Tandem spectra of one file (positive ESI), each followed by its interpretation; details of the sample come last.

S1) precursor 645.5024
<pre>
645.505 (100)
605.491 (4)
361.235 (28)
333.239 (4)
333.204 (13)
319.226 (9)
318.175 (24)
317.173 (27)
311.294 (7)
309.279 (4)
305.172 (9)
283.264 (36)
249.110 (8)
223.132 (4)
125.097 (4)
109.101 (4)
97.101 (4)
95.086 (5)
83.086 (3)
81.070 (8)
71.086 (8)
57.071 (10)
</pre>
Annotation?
Small ions: 109.101 C8H13+, 97.101 C7H13+, 95.086 C7H11+, 83.086 C6H11+, 81.070 C6H9+, 71.086 C5H11+, 57.071 C4H9+. RT 7.4 min.

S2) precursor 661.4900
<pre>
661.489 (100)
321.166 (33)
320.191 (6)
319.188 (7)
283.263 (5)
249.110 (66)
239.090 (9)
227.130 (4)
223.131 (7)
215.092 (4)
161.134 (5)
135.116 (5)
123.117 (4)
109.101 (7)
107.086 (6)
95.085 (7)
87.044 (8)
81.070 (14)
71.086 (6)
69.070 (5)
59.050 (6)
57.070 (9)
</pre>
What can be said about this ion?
Small ions: 161.134 C12H17+, 123.117 C9H15+, 109.101 C8H13+, 107.086 C8H11+, 95.085 C7H11+, 87.044 C4H7O2+, 81.070 C6H9+, 71.086 C5H11+, 69.070 C5H9+, 59.050 C3H7O+, 57.070 C4H9+. RT 7.4 min.

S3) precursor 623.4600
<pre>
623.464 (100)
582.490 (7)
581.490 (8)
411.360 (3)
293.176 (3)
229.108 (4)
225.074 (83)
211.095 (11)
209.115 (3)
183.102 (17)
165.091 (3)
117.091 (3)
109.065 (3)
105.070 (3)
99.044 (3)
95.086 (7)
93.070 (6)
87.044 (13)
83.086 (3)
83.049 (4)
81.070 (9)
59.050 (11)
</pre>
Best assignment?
Small ions: 95.086 C7H11+, 93.070 C7H9+, 87.044 C4H7O2+, 81.070 C6H9+, 59.050 C3H7O+. RT 7.4 min.

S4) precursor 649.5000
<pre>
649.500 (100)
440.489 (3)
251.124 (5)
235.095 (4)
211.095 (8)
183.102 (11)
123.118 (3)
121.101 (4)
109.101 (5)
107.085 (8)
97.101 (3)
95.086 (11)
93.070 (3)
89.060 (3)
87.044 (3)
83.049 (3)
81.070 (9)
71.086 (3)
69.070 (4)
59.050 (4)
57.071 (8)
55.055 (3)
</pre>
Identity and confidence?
Small ions: 123.118 C9H15+, 109.101 C8H13+, 107.085 C8H11+, 97.101 C7H13+, 95.086 C7H11+, 93.070 C7H9+, 89.060 C4H9O2+, 87.044 C4H7O2+, 83.049 C5H7O+, 81.070 C6H9+, 71.086 C5H11+, 69.070 C5H9+, 59.050 C3H7O+, 57.071 C4H9+, 55.055 C4H7+. RT 7.4 min.

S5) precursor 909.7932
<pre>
909.791 (59) [C57H106NaO6+ (precursor)]
627.534 (37)
625.517 (30) [C39H70NaO4+]
605.553 (35) [C39H73O4+]
603.534 (19)
135.117 (34) [C10H15+]
123.117 (22) [C9H15+]
121.101 (46)
111.117 (25) [C8H15+]
109.101 (54) [C8H13+]
107.086 (16) [C8H11+]
97.101 (47) [C7H13+]
95.086 (100) [C7H11+]
93.070 (23) [C7H9+]
85.101 (26) [C6H13+]
83.086 (48) [C6H11+]
81.070 (78) [C6H9+]
71.086 (43) [C5H11+]
69.070 (61) [C5H9+]
67.055 (55) [C5H7+]
57.070 (49) [C4H9+]
55.055 (34) [C4H7+]
</pre>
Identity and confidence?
C57H106NaO6+; most likely C57H106O6 as [M+Na]+. No structure assigned. Class: Glycerolipids. This scan alone may not settle the call. Confidence 0.81. RT 7.5 min.

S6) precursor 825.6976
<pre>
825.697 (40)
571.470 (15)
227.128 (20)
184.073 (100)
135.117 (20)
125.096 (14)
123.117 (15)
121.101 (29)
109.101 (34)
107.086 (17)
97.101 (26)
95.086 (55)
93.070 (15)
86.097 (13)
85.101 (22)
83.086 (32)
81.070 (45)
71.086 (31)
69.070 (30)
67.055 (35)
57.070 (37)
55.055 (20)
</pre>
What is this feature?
Small ions: 135.117 C10H15+, 123.117 C9H15+, 109.101 C8H13+, 107.086 C8H11+, 97.101 C7H13+, 95.086 C7H11+, 93.070 C7H9+, 86.097 C5H12N+, 85.101 C6H13+, 83.086 C6H11+, 81.070 C6H9+, 71.086 C5H11+, 69.070 C5H9+, 67.055 C5H7+, 57.070 C4H9+, 55.055 C4H7+. RT 7.5 min.

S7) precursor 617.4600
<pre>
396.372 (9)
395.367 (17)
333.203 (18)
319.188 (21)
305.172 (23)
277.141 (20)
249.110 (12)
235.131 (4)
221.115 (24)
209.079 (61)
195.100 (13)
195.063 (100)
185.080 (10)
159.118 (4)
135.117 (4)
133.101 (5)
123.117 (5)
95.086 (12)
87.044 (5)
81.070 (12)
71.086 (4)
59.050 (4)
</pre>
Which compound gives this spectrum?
Small ions: 123.117 C9H15+, 95.086 C7H11+, 87.044 C4H7O2+, 81.070 C6H9+. RT 7.5 min.

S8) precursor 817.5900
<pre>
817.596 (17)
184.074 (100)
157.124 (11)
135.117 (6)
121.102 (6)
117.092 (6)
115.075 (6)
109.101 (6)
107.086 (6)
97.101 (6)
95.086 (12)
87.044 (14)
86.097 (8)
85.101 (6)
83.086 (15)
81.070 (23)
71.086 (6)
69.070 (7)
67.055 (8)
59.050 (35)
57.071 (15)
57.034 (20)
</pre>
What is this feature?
Small ions: 135.117 C10H15+, 117.092 C6H13O2+, 109.101 C8H13+, 107.086 C8H11+, 97.101 C7H13+, 95.086 C7H11+, 87.044 C4H7O2+, 86.097 C5H12N+, 85.101 C6H13+, 83.086 C6H11+, 81.070 C6H9+, 71.086 C5H11+, 69.070 C5H9+, 67.055 C5H7+, 59.050 C3H7O+, 57.071 C4H9+, 57.034 C3H5O+. RT 7.5 min.

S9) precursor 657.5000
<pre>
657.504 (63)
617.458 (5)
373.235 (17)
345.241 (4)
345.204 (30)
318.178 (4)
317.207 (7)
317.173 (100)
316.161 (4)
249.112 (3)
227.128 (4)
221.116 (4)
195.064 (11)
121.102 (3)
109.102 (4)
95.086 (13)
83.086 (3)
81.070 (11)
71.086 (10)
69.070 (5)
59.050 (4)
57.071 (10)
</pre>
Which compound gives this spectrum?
Small ions: 95.086 C7H11+, 81.070 C6H9+, 71.086 C5H11+, 57.071 C4H9+. RT 7.5 min.

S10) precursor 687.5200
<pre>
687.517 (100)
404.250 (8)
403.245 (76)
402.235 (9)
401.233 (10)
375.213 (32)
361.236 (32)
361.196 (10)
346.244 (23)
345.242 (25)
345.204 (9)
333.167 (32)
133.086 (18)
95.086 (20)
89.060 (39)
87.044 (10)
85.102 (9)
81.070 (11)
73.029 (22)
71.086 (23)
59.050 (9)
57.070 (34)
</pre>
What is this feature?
Small ions: 95.086 C7H11+, 89.060 C4H9O2+, 87.044 C4H7O2+, 85.102 C6H13+, 81.070 C6H9+, 73.029 C3H5O2+, 71.086 C5H11+, 59.050 C3H7O+, 57.070 C4H9+. RT 7.5 min.

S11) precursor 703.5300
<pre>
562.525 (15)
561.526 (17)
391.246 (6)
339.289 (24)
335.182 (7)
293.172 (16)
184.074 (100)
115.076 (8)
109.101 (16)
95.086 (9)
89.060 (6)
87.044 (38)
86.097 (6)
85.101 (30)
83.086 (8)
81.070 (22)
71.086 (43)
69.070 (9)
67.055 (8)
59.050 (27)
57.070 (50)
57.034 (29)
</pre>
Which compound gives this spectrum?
Small ions: 109.101 C8H13+, 95.086 C7H11+, 89.060 C4H9O2+, 87.044 C4H7O2+, 86.097 C5H12N+, 85.101 C6H13+, 83.086 C6H11+, 81.070 C6H9+, 71.086 C5H11+, 69.070 C5H9+, 67.055 C5H7+, 59.050 C3H7O+, 57.070 C4H9+, 57.034 C3H5O+. RT 7.5 min.

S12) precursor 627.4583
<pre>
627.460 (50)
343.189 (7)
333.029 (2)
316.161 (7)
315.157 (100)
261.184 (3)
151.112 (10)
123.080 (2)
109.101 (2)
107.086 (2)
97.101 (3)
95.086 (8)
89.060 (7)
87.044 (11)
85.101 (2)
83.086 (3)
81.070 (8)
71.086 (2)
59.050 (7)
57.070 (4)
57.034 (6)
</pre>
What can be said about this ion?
Small ions: 95.086 C7H11+, 89.060 C4H9O2+, 87.044 C4H7O2+, 81.070 C6H9+, 59.050 C3H7O+, 57.034 C3H5O+. Candidate ion formulas, none certain: C34H63N2O8+, score 0.20. RT 7.5 min.

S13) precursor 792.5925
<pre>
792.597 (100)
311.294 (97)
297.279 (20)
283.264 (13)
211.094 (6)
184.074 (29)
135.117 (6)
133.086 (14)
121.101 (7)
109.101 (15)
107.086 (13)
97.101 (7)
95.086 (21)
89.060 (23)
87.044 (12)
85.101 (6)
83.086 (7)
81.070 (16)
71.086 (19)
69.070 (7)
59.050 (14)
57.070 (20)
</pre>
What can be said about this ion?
Small ions: 135.117 C10H15+, 109.101 C8H13+, 107.086 C8H11+, 97.101 C7H13+, 95.086 C7H11+, 89.060 C4H9O2+, 87.044 C4H7O2+, 85.101 C6H13+, 83.086 C6H11+, 81.070 C6H9+, 71.086 C5H11+, 69.070 C5H9+, 59.050 C3H7O+, 57.070 C4H9+. RT 7.5 min.

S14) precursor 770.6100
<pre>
572.540 (11) [C38H70NO2+]
485.286 (6)
411.363 (6) [C29H47O+]
280.264 (10) [C18H34NO+]
263.256 (6)
262.253 (100) [C18H32N+]
250.252 (7) [C17H32N+]
184.074 (23) [C9H12O4+•]
133.101 (6) [C10H13+]
121.101 (8)
109.101 (9) [C8H13+]
107.086 (7) [C8H11+]
97.101 (9) [C7H13+]
95.086 (15) [C7H11+]
93.070 (10) [C7H9+]
83.086 (12) [C6H11+]
81.070 (17) [C6H9+]
79.054 (6) [C6H7+]
71.086 (8) [C5H11+]
69.070 (8) [C5H9+]
67.055 (7) [C5H7+]
57.070 (9) [C4H9+]
</pre>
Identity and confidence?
C44H84NO9+; most likely C44H83NO9 as [M+H]+. No structure assigned. This scan alone may not settle the call. Confidence 0.75. RT 7.5 min.

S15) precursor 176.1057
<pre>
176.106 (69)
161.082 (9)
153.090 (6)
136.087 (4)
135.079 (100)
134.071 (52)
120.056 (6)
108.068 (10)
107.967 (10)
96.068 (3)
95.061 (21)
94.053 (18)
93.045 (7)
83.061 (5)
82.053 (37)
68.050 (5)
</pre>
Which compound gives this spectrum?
Tentative composition C11H14NO+. The call may need more than this one scan. RT 7.5 min.

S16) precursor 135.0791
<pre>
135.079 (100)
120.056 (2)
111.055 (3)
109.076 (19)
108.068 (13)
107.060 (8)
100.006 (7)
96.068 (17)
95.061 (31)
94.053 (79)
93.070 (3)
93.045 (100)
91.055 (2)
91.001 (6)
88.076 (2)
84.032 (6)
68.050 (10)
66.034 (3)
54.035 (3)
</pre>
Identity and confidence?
Precursor loses HCN to 108.068. Small ions: 107.060 C6H7N2+, 95.061 C5H7N2+, 93.045 C5H5N2+, 68.050 C4H6N+. RT 7.5 min.

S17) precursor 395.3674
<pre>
395.368 (100) [C29H47+ (precursor)]
213.164 (16) [C16H21+]
173.133 (18) [C13H17+]
161.133 (18) [C12H17+]
159.117 (67) [C12H15+]
147.117 (40) [C11H15+]
145.101 (62) [C11H13+]
135.117 (15) [C10H15+]
133.101 (47) [C10H13+]
131.085 (21) [C10H11+]
123.117 (14) [C9H15+]
109.101 (25) [C8H13+]
107.086 (27) [C8H11+]
105.070 (23) [C8H9+]
97.101 (25) [C7H13+]
95.086 (41) [C7H11+]
85.101 (20) [C6H13+]
83.086 (16) [C6H11+]
81.070 (65) [C6H9+]
71.086 (27) [C5H11+]
69.070 (27) [C5H9+]
57.070 (27) [C4H9+]
</pre>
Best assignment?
C29H47+; most likely C29H50O2 as [M+H-2H2O]+. No structure assigned. Class: Steroids and steroid derivatives. Confidence 0.86. RT 7.5 min.

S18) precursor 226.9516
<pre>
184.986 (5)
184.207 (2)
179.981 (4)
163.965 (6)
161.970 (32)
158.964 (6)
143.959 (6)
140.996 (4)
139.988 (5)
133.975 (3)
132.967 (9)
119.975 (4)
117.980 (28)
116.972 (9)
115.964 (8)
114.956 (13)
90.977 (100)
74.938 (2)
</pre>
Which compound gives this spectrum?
Reads as inorganic or metal-containing ion. Confidence 0.80. RT 7.6 min.

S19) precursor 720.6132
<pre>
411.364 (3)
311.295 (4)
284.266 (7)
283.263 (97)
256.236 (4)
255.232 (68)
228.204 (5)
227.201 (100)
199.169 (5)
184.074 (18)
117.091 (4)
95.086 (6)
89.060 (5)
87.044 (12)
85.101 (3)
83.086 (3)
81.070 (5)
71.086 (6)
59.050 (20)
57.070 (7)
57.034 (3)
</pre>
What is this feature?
Candidate ion formulas, none certain: C44H82NO6+, score 0.69. Top candidate: [M+NH4]+ of C44H78O6. Under C44H82NO6+: assigned ions: 311.295 C20H39O2+, 283.263 C18H35O2+, 255.232 C16H31O2+, 227.201 C14H27O2+, 199.169 C12H23O2+, 117.091 C6H13O2+, 95.086 C7H11+, 87.044 C4H7O2+, 81.070 C6H9+, 71.086 C5H11+, 59.050 C3H7O+, 57.070 C4H9+. RT 7.6 min.

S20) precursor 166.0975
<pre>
166.098 (36) [C8H12N3O+ (precursor)]
148.087 (12) [C8H10N3+ (loss of H2O)]
125.972 (3)
125.082 (89)
124.087 (100) [C6H10N3+ (loss of C2H2O)]
123.075 (4)
123.066 (3)
122.071 (42) [C6H8N3+ (loss of C2H4O)]
120.081 (3)
107.060 (6) [C6H7N2+ (loss of C2H5NO)]
97.076 (3)
83.061 (18) [C4H7N2+ (loss of C4H5NO)]
81.045 (3)
59.061 (4)
</pre>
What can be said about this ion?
C8H12N3O+; most likely C8H11N3O as [M+H]+. No structure assigned. Confidence 0.88. RT 7.6 min.
Possible structures for C8H11N3O [M+H]+ (probability): 5% N-[(2-methylpyrimidin-4-yl)methyl]acetamide, CC(=O)NCc1ccnc(C)n1 | 5% CC(=O)Cc1cnc(C)nc1N (in silico) | 3% Cc1ncc(CCC=O)c(N)n1 (in silico) | 87% none of these

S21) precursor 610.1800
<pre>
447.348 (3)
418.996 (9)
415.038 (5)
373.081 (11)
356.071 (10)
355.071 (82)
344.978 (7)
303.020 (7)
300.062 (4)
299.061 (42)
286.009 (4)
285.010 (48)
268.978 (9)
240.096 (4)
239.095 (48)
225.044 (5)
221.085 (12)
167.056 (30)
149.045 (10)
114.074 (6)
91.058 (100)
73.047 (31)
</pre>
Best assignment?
Reads as siloxane background ion. Confidence 0.95. RT 7.6 min.

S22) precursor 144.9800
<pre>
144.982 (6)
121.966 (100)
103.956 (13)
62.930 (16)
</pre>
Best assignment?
Reads as inorganic or metal-containing ion. This scan alone may not settle the call. Confidence 0.66. RT 7.6 min.

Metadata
Source: Homo sapiens
Acquired on: Q Exactive
Clinical group: healthy
Method: C18 positive ESI, Q Exactive
Material: oral cavity
Extract: ethanol-water (9:1)
Dataset: Amerindians UrbanizationGradient
